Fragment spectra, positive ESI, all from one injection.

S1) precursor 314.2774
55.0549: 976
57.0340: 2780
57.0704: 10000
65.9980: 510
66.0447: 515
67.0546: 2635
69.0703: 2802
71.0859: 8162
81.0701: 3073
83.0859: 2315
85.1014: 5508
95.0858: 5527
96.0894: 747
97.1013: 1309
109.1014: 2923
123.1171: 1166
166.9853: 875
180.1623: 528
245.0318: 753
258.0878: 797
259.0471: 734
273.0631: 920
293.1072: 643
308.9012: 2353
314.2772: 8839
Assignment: Best ion formula, uncertain: C19H37O3+. The selected precursor is its M+1 isotope peak. It comes off at 7.2 min.

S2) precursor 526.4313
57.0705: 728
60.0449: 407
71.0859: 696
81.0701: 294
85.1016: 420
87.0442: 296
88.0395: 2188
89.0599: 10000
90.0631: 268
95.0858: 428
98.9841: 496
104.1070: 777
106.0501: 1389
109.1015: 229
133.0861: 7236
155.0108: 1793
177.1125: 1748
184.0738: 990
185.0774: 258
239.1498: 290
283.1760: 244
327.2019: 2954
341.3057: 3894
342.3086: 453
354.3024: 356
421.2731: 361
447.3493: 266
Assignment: Best ion formula, uncertain: C27H60NO8+. It comes off at 7.3 min.

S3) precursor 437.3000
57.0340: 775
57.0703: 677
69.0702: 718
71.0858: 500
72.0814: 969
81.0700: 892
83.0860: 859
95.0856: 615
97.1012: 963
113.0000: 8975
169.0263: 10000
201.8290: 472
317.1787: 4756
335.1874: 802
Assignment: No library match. Formula: undetermined. Low-mass fragments fit 97.1012 C7H13+, 81.0700 C6H9+, 72.0814 C4H10N+. It comes off at 7.2 min.

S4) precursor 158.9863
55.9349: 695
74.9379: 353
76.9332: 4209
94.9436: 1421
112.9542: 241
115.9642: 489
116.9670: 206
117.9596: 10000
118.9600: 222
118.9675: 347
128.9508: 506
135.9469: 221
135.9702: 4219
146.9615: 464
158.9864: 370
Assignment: Likely inorganic or metal-containing ion. It comes off at 7.1 min.

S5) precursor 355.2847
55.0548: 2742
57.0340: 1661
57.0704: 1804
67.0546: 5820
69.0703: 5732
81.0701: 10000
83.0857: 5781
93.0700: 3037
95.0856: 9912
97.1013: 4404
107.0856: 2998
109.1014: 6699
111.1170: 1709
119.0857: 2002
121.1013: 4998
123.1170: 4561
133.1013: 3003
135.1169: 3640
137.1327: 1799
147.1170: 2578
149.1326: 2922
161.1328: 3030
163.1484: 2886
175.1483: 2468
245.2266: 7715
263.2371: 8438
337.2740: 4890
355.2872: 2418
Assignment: Fragments: 263.2371 C18H31O+, 95.0856 C7H11+, 81.0701 C6H9+. Ion C21H39O4+, likely [M+H]+ of C21H38O4; structure open. It comes off at 7.2 min.

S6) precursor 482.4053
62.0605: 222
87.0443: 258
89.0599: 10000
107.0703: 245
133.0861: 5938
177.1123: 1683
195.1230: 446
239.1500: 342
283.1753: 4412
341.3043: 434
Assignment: Fragment formulas: 283.1753 C12H27O7+, 195.1230 C8H19O5+. Ion C25H56NO7+, likely [M+NH4]+ of C25H52O7; structure open. It comes off at 7.4 min.
Possible structures for C25H52O7 [M+NH4]+ (probability): CCCCCCCCCCCCCOCCOCCOCCOCCOCCOCCO (0.27); CCCCCCCCCCCC(C)OCCOCCOCCOCCOCCOCCO (in silico) (0.08); something else (0.65)

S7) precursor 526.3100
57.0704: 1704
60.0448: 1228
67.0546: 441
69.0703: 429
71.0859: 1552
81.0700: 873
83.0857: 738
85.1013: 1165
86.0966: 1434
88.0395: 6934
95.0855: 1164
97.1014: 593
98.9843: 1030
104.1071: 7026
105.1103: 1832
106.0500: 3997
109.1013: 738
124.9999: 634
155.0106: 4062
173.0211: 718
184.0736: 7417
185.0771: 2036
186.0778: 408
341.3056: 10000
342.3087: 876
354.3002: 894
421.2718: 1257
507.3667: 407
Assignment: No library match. Formula: undetermined. Low-mass fragments fit 106.0500 C3H8NO3+, 104.1071 C5H14NO+, 88.0395 C3H6NO2+. Commonly read as 104.1071 (choline), though other structures fit. It comes off at 7.2 min.

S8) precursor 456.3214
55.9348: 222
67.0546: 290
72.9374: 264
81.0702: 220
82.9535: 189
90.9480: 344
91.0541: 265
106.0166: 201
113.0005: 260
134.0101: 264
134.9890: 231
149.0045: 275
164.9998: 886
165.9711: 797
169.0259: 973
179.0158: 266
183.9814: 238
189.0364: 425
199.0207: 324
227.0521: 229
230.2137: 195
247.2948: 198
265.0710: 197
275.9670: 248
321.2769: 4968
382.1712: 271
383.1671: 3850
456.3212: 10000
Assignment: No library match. Formula: undetermined. Low-mass fragments fit 91.0541 C7H7+, 67.0546 C5H7+. It comes off at 7.2 min.

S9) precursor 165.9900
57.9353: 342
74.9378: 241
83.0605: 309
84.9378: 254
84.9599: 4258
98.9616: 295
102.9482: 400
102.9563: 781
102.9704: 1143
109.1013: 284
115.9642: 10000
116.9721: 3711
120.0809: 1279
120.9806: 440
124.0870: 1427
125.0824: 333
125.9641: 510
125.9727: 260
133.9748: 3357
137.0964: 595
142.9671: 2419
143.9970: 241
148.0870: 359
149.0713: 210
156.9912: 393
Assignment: Likely inorganic or metal-containing ion. It comes off at 7.2 min.

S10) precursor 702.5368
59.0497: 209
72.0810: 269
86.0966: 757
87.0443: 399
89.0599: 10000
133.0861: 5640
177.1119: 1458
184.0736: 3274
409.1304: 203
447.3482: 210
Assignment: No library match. Formula: undetermined. Low-mass fragments fit 133.0861 C6H13O3+, 89.0599 C4H9O2+, 86.0966 C5H12N+. Commonly read as 133.0861 (polyethylene glycol unit), 89.0599 (polyethylene glycol unit), though other structures fit. It comes off at 7.2 min.

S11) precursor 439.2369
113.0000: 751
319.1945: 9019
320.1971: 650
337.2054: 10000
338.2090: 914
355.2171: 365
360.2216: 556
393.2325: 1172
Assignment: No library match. Formula candidates: C20H41O6P2+, score 0.37; C21H35N4O4S+, score 0.21. Neutral losses: CH2O2 to 393.2325. It comes off at 7.3 min.

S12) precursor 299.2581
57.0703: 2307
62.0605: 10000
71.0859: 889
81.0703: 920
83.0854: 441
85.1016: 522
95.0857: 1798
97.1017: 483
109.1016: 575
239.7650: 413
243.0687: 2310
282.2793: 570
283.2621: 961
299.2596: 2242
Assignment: Ion formula C18H35O3+; adduct and structure open. A better scan would help confirm this. Much of the strong signal is not assigned to this ion. It comes off at 7.2 min.

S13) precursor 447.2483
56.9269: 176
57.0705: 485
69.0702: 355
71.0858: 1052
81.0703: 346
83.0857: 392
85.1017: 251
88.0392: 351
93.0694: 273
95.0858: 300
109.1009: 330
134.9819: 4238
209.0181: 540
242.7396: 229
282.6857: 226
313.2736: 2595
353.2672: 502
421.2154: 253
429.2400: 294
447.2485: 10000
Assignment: Tentatively CCCCCCCCCCCCCCCC(=O)OCC(O)COP(=O)(O)OC or a related isomer (C20H41O7P, [M+Na]+). It comes off at 7.2 min.
Possible structures for C20H41O7P [M+Na]+ (probability): CCCCCCCCCCCCCCCC(=O)OCC(O)COP(=O)(O)OC (0.60); CCCCCCCCCCCCCCCC(=O)OC(CO)COP(=O)(O)OC (in silico) (0.04); something else (0.36)

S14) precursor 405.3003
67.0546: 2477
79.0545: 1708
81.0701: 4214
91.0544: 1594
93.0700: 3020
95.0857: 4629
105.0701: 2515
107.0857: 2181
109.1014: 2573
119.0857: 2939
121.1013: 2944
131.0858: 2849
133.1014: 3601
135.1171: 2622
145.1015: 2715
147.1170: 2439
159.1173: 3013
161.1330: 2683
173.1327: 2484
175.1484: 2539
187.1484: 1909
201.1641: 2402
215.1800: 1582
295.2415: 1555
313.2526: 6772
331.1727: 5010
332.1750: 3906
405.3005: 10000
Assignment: Ion C25H41O4+, likely [M+H]+ of C25H40O4; structure open. Class: Glycerolipids. It comes off at 7.4 min.

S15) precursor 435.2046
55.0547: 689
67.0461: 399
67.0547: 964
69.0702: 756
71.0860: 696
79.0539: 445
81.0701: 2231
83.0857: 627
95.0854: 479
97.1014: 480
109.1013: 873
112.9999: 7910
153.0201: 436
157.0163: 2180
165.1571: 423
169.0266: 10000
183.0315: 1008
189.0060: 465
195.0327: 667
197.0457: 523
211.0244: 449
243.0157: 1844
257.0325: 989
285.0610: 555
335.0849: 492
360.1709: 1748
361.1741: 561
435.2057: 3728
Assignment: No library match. Formula: undetermined. Low-mass fragments fit 109.1013 C8H13+, 81.0701 C6H9+, 67.0547 C5H7+. It comes off at 7.3 min.

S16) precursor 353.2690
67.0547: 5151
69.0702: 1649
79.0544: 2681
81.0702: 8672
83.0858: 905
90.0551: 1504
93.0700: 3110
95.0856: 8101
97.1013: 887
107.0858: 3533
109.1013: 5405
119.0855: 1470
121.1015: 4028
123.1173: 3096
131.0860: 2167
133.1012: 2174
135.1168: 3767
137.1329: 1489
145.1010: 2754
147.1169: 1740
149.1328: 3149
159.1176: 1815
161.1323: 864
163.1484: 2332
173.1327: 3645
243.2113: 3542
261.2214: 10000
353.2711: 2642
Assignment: A weak lead: MG 18:3, C21H36O4, [M+H]+. It comes off at 7.2 min.

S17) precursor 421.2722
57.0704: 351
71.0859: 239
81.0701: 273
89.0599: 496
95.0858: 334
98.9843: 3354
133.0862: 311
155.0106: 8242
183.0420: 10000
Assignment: Best ion formula, uncertain: C21H42O6P+. It comes off at 7.4 min.

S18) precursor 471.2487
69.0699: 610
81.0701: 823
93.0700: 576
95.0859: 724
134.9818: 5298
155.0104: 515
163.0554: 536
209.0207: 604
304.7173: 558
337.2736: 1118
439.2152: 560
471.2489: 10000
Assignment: Tentatively CCCCCC=CCC=CCCCCCCCC(=O)OCC(O)COP(=O)(O)OC or a related isomer (C22H41O7P, [M+Na]+). It comes off at 7.3 min.
Possible structures for C22H41O7P [M+Na]+ (probability): CCCCCC=CCC=CCCCCCCCC(=O)OCC(O)COP(=O)(O)OC (0.53); CCCCCC=CCC=CCCCCCCCC(=O)OC(CO)COP(=O)(O)OC (in silico) (0.06); something else (0.41)

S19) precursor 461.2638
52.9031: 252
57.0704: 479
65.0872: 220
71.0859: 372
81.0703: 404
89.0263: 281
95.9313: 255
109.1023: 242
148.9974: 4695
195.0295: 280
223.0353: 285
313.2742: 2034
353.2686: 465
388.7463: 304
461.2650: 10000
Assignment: Tentatively CCCCCCCCCCCCCCCC(=O)OCC(O)COP(=O)(O)OCC or a related isomer (C21H43O7P, [M+Na]+). It comes off at 7.4 min.
Possible structures for C21H43O7P [M+Na]+ (probability): CCCCCCCCCCCCCCCC(=O)OCC(O)COP(=O)(O)OCC (0.53); CCCCCCCCCCCCCCCC(=O)OCC(O)COP(=O)(OC)OC (0.24); something else (0.23)

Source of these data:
Source: Mus musculus
Mass spectrometer: Q Exactive
Preparation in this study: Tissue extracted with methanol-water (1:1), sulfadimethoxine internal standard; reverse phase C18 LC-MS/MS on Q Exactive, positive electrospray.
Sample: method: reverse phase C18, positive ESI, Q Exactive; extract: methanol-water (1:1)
Study: ABX 3D Mouse Plates 1-16
Tags: 3DMouse
